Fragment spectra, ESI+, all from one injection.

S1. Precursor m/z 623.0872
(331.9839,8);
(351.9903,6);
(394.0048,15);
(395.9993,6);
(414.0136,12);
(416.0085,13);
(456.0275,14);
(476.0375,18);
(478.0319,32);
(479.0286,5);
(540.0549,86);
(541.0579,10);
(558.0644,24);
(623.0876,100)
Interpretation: Formula candidates: C18H29N2O18P2+ (score 0.11, explains 100%). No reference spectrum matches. Retention time: 10.0 min.

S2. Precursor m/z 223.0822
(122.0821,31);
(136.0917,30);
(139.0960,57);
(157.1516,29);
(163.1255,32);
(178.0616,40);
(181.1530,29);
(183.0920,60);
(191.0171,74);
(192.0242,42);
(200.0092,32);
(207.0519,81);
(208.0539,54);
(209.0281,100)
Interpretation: Mass differences fit CH3NO to 178.0616. Formula: undetermined. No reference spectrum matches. Retention time: 10.2 min.

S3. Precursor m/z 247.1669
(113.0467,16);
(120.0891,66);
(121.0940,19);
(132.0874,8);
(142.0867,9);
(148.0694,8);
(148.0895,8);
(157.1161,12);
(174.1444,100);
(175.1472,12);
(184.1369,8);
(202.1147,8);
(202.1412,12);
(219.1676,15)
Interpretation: Tentative composition C14H24NaO2+. Much of the strong signal is not assigned to this ion. Retention time: 9.5 min.

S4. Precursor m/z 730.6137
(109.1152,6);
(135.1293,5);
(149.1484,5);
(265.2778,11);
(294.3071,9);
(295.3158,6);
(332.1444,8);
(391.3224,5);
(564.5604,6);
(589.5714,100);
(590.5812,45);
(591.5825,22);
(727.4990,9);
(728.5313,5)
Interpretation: Formula candidates: C42H85NO6P+ (score 0.29, explains 65%). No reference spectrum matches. Retention time: 11.5 min.

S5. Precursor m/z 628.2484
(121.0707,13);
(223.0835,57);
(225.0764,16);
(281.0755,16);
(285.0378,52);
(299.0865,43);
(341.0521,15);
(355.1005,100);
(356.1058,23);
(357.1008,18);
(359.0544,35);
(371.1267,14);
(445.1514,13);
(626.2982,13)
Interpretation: Reads as siloxane background ion. This scan alone may not settle the call. Retention time: 12.3 min.

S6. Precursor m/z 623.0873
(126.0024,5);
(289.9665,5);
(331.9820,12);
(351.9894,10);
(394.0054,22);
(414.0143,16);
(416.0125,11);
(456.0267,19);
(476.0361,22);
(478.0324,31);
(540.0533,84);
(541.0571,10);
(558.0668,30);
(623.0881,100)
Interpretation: Formula candidates: C18H29N2O18P2+ (score 0.08, explains 100%). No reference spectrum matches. Retention time: 9.5 min.

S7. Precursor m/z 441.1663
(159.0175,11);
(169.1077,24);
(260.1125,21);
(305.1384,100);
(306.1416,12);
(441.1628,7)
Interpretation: Formula: undetermined. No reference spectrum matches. Retention time: 10.1 min.

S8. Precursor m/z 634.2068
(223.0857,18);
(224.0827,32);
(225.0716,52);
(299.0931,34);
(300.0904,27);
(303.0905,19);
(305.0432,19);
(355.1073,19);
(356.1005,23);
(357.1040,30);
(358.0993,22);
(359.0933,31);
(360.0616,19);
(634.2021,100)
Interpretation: Formula candidates: C37H32NO9+ (score 0.14, explains 91%). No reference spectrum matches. Retention time: 12.5 min.

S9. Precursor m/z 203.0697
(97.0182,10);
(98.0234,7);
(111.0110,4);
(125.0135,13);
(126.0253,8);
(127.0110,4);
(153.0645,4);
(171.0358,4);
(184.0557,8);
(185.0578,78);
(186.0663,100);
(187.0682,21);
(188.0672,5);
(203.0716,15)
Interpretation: Mass differences fit H2O to 185.0578. Formula candidates: C12H11O3+ (score 0.93, explains 34%). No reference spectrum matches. Retention time: 10.1 min.

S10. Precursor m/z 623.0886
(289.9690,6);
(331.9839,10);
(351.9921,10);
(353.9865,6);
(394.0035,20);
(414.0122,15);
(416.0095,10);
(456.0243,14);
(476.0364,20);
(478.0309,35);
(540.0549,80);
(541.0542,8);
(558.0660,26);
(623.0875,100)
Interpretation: Formula candidates: C18H29N2O18P2+ (score 0.11, explains 100%). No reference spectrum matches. Retention time: 11.1 min.

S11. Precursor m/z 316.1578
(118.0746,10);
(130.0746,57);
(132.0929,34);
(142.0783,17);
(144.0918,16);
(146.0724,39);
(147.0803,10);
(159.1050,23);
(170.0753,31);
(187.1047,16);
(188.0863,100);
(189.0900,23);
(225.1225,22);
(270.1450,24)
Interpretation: Tentative composition C18H22NO4+. This scan alone may not settle the call. Much of the strong signal is not assigned to this ion. Retention time: 9.6 min.

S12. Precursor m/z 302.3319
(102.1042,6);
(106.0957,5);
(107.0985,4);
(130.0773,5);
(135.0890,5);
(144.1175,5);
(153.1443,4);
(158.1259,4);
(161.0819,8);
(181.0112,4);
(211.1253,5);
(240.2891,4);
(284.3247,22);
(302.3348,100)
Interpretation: Low-mass fragments fit 102.1042 C4H12N3+. Formula: undetermined. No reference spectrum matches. Retention time: 9.8 min.

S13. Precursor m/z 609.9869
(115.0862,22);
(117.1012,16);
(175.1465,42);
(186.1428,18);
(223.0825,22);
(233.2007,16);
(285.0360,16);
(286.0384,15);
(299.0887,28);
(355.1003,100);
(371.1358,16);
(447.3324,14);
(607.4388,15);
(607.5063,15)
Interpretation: Low-mass fragments fit 117.1012 C5H13N2O+, 115.0862 C5H11N2O+. Formula: undetermined. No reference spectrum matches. Retention time: 12.4 min.

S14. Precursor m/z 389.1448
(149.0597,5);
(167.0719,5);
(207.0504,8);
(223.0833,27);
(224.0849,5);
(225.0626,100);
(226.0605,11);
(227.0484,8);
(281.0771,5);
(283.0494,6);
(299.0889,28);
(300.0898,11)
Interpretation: Formula candidates: C18H21N4O6+ (score 0.12, explains 97%). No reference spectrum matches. Retention time: 11.2 min.

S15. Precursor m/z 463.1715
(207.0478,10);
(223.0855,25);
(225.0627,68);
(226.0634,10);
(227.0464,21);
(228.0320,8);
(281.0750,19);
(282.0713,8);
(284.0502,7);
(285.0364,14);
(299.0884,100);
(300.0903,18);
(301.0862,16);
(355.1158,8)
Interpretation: Reads as metal adduct ion. Retention time: 11.6 min.

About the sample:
Organism listed for the study: Colostethus panamansis
Mass spectrometer: maXis
This injection: medium: R2A broth; setting: dorsal skin; extract: ethyl acetate
Project: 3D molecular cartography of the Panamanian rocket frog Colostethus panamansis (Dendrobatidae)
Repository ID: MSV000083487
